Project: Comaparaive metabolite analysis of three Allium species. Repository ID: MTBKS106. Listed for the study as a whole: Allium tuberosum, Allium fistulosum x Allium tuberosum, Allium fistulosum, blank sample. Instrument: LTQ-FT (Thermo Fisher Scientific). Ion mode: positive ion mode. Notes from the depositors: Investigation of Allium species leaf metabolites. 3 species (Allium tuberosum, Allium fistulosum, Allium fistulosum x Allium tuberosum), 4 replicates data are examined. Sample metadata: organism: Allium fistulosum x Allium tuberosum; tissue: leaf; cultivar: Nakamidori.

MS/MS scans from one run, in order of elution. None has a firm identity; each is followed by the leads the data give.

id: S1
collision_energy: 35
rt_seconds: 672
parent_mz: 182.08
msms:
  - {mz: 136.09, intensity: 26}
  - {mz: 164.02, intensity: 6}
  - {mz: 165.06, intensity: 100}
The ion is C9H12NO3+. A better scan would help confirm this.

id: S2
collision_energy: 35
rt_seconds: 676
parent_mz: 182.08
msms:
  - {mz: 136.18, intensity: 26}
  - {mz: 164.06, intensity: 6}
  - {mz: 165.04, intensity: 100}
Best ion formula, uncertain: C9H12NO3+. A better scan would help confirm this.

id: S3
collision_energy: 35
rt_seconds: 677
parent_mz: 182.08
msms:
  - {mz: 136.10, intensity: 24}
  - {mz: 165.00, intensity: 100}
Best ion formula, uncertain: C9H12NO3+. A better scan would help confirm this.
